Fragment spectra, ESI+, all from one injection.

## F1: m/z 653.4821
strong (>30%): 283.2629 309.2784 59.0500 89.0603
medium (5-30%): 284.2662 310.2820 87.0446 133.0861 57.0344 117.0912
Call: Small ions: 89.0603 C4H9O2+, 87.0446 C4H7O2+, 59.0500 C3H7O+, 57.0344 C3H5O+. RT 2201 s.

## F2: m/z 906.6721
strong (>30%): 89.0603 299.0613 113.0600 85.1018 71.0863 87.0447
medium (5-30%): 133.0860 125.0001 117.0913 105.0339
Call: Small ions: 89.0603 C4H9O2+, 87.0447 C4H7O2+, 85.1018 C6H13+, 71.0863 C5H11+. RT 2178 s.

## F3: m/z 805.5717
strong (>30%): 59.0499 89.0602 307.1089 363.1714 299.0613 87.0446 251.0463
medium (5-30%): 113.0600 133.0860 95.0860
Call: Small ions: 89.0602 C4H9O2+, 87.0446 C4H7O2+, 59.0499 C3H7O+. RT 2189 s.

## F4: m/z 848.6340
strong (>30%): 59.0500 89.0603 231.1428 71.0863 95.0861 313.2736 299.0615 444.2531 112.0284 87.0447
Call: Small ions: 89.0603 C4H9O2+, 87.0447 C4H7O2+, 71.0863 C5H11+, 59.0500 C3H7O+. RT 2191 s.

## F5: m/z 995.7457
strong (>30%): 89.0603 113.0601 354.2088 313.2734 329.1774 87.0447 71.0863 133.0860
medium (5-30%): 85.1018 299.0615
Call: Small ions: 89.0603 C4H9O2+, 87.0447 C4H7O2+, 85.1018 C6H13+, 71.0863 C5H11+. RT 2177 s.

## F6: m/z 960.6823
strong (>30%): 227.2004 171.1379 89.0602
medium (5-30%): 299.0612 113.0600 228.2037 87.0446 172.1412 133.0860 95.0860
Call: Small ions: 89.0602 C4H9O2+, 87.0446 C4H7O2+. RT 2193 s.

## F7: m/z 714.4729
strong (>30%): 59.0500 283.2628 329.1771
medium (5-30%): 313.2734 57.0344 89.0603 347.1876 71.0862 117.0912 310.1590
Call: Tentative composition C38H68NO11+. This spectrum alone may not be enough to confirm it. Confidence 0.52. RT 2195 s.
Assigned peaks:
- 347.1876: C20H27O5+
- 329.1771: C20H25O4+
- 313.2734: C19H37O3+
- 310.1590: C23H20N+
- 283.2628: C18H35O2+
- 117.0912: C6H13O2+
- 71.0862: C5H11+
- 59.0500: C3H7O+
- 57.0344: C3H5O+

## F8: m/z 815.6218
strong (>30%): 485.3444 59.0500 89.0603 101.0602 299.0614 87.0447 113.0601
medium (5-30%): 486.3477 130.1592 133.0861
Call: Small ions: 130.1592 C8H20N+, 89.0603 C4H9O2+, 87.0447 C4H7O2+, 59.0500 C3H7O+. RT 2205 s.

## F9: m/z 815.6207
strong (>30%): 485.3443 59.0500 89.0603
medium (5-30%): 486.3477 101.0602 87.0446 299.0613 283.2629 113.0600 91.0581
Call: Small ions: 89.0603 C4H9O2+, 87.0446 C4H7O2+, 59.0500 C3H7O+. RT 2182 s.

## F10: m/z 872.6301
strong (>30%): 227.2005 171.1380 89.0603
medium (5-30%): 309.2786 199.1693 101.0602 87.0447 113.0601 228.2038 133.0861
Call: Tentatively CCCCCCCCCCCC(=O)OCCOCCOCCOCCOCCOCCOCCOCCOCCOCCOCCOCCOC(=O)CCCCCCC or a related isomer (C44H86O15, [M+NH4]+). Confidence 0.70. RT 2175 s.
Assigned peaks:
- 309.2786: C20H37O2+
- 227.2005: C14H27O2+
- 199.1693: C12H23O2+
- 171.1380: C10H19O2+
- 113.0601: C6H9O2+
- 101.0602: C5H9O2+
- 89.0603: C4H9O2+
- 87.0447: C4H7O2+
Possible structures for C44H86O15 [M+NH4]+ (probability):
- 70% CCCCCCCCCCCC(=O)OCCOCCOCCOCCOCCOCCOCCOCCOCCOCCOCCOCCOC(=O)CCCCCCC
- 3% CCCCCCCCCCCC(=O)OCCOCCOCCOCCOCCOCCOCCOCCOCCOCCOCCOCCOC(=O)C(CC)CCCC
- 27% none of these

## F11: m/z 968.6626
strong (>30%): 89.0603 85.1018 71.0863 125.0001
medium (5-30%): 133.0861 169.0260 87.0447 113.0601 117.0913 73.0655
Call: Small ions: 89.0603 C4H9O2+, 87.0447 C4H7O2+, 85.1018 C6H13+, 71.0863 C5H11+. RT 2192 s.

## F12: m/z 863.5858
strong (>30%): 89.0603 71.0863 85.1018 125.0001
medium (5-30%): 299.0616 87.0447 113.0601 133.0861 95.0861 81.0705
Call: Small ions: 89.0603 C4H9O2+, 87.0447 C4H7O2+, 85.1018 C6H13+, 81.0705 C6H9+, 71.0863 C5H11+. RT 2187 s.

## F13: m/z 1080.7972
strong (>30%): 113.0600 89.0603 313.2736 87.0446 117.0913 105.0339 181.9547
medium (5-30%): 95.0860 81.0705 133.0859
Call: Small ions: 89.0603 C4H9O2+, 87.0446 C4H7O2+, 81.0705 C6H9+. RT 2184 s.

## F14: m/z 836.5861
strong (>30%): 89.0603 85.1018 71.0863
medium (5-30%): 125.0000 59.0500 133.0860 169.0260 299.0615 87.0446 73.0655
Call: Small ions: 89.0603 C4H9O2+, 87.0446 C4H7O2+, 85.1018 C6H13+, 71.0863 C5H11+, 59.0500 C3H7O+. RT 2177 s.

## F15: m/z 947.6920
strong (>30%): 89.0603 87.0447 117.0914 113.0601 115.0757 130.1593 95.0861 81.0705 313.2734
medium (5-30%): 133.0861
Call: Small ions: 130.1593 C8H20N+, 89.0603 C4H9O2+, 87.0447 C4H7O2+, 81.0705 C6H9+. RT 2199 s.

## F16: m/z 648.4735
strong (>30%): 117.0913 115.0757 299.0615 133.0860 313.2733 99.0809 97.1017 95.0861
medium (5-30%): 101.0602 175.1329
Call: Small ions: 97.1017 C7H13+. RT 2201 s.

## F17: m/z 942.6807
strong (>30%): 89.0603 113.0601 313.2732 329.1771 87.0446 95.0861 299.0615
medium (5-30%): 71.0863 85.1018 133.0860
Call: Small ions: 89.0603 C4H9O2+, 87.0446 C4H7O2+, 85.1018 C6H13+, 71.0863 C5H11+. RT 2205 s.

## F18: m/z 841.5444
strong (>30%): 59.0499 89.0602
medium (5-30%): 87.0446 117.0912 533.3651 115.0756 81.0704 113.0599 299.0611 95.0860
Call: Small ions: 89.0602 C4H9O2+, 87.0446 C4H7O2+, 59.0499 C3H7O+. RT 2198 s.

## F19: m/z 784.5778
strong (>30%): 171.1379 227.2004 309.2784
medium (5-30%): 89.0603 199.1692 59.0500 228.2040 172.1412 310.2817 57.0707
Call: [M+NH4]+ of C40H78O13; probably CCCCCCCCCCCC(=O)OCCOCCOCCOCCOCCOCCOCCOCCOCCOCCOC(=O)CCCCCCC or a near isomer. Class: Glycerolipids. Confidence 0.73. RT 2182 s.
Assigned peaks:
- 309.2784: C20H37O2+
- 227.2004: C14H27O2+
- 199.1692: C12H23O2+
- 171.1379: C10H19O2+
- 89.0603: C4H9O2+
- 59.0500: C3H7O+
- 57.0707: C4H9+
Possible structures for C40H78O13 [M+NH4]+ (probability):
- 73% CCCCCCCCCCCC(=O)OCCOCCOCCOCCOCCOCCOCCOCCOCCOCCOC(=O)CCCCCCC
- 5% CCCCCCCCCCCC(=O)OCCOCCOCCOCCOCCOCCOCCOCCOCCOCCOC(=O)C(CC)CCCC
- 22% none of these

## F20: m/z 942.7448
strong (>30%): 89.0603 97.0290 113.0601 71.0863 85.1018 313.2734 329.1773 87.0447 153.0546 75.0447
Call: Small ions: 89.0603 C4H9O2+, 87.0447 C4H7O2+, 85.1018 C6H13+, 75.0447 C3H7O2+, 71.0863 C5H11+. RT 2180 s.

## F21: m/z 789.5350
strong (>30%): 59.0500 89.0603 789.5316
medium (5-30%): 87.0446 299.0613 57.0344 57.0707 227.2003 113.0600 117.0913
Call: Small ions: 89.0603 C4H9O2+, 87.0446 C4H7O2+, 59.0500 C3H7O+, 57.0707 C4H9+, 57.0344 C3H5O+. RT 2189 s.

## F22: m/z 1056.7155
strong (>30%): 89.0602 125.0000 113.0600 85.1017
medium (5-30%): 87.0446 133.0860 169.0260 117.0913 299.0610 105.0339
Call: Small ions: 89.0602 C4H9O2+, 87.0446 C4H7O2+, 85.1017 C6H13+. RT 2172 s.

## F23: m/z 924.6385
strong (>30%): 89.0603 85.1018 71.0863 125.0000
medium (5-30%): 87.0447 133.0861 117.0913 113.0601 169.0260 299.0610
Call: Tentatively CCCCCCCCCCOCCOCCOCCOCCOCCOCCOP(=O)(O)OCCOCCOCCOCCOCCOCCOCCCCCCCCCC or a related isomer (C44H91O16P, [M+NH4]+). Confidence 0.51. RT 2181 s.
Assigned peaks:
- 169.0260: C4H10O5P+
- 125.0000: C2H6O4P+
- 117.0913: C6H13O2+
- 113.0601: C6H9O2+
- 89.0603: C4H9O2+
- 87.0447: C4H7O2+
- 85.1018: C6H13+
- 71.0863: C5H11+
Possible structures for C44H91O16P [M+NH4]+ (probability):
- 37% CCCCCCCCCCOCCOCCOCCOCCOCCOCCOP(=O)(O)OCCOCCOCCOCCOCCOCCOCCCCCCCCCC
- 63% none of these

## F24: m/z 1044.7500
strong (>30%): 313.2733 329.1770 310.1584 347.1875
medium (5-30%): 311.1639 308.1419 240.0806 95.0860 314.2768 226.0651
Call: Unassigned. RT 2190 s.

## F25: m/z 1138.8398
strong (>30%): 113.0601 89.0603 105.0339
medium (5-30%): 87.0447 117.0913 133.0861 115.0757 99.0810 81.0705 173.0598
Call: Small ions: 89.0603 C4H9O2+, 87.0447 C4H7O2+, 81.0705 C6H9+. RT 2177 s.

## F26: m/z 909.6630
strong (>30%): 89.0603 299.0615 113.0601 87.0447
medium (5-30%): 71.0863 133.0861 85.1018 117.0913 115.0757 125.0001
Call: Small ions: 89.0603 C4H9O2+, 87.0447 C4H7O2+, 85.1018 C6H13+, 71.0863 C5H11+. RT 2175 s.

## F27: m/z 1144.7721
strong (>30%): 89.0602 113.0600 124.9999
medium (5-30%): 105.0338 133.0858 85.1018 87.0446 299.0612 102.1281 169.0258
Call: Small ions: 102.1281 C6H16N+, 89.0602 C4H9O2+, 87.0446 C4H7O2+, 85.1018 C6H13+. RT 2171 s.

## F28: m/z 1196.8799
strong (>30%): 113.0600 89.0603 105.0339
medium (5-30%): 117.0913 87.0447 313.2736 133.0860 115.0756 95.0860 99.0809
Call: Small ions: 89.0603 C4H9O2+, 87.0447 C4H7O2+. RT 2183 s.

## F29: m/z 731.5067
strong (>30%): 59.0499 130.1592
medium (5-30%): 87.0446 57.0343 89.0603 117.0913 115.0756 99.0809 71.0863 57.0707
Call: Small ions: 130.1592 C8H20N+, 89.0603 C4H9O2+, 87.0446 C4H7O2+, 71.0863 C5H11+, 59.0499 C3H7O+, 57.0707 C4H9+, 57.0343 C3H5O+. RT 2192 s.

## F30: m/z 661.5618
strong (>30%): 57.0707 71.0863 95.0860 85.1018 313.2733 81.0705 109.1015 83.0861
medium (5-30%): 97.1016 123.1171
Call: Tentative composition C38H77O8+. Confidence 0.78. RT 2201 s.
Assigned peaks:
- 313.2733: C19H37O3+
- 123.1171: C9H15+
- 109.1015: C8H13+
- 97.1016: C7H13+
- 95.0860: C7H11+
- 85.1018: C6H13+
- 83.0861: C6H11+
- 81.0705: C6H9+
- 71.0863: C5H11+
- 57.0707: C4H9+

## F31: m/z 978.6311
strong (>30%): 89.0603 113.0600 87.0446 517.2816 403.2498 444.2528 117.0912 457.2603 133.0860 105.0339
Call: Small ions: 89.0603 C4H9O2+, 87.0446 C4H7O2+. RT 2173 s.

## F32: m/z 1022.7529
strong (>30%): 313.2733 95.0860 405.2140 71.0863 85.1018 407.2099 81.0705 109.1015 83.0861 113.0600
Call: Tentative composition C51H108NO18+. This spectrum alone may not be enough to confirm it. Confidence 0.57. RT 2191 s.
Assigned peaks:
- 407.2099: C22H31O7+
- 405.2140: C19H33O9+
- 313.2733: C19H37O3+
- 113.0600: C6H9O2+
- 109.1015: C8H13+
- 95.0860: C7H11+
- 85.1018: C6H13+
- 83.0861: C6H11+
- 81.0705: C6H9+
- 71.0863: C5H11+

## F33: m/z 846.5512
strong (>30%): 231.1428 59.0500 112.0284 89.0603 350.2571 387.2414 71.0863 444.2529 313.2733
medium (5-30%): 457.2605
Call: Small ions: 89.0603 C4H9O2+, 71.0863 C5H11+, 59.0500 C3H7O+. RT 2187 s.

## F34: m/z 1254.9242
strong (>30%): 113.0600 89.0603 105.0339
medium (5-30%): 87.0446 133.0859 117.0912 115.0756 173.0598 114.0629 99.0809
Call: Small ions: 89.0603 C4H9O2+, 87.0446 C4H7O2+. RT 2172 s.

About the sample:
Organism: Theonella swinhoei
Instrument: Q Exactive
Study design: Extracts of whole Theonella swinhoei (yellow chemotype) sponge were compared with two Entotheonella-enriched cell fractions obtained by differential centrifugation. The aim is to link the sponge's polyketides and modified peptides to the Entotheonella symbiont.
Strain: yellow chemotype
Data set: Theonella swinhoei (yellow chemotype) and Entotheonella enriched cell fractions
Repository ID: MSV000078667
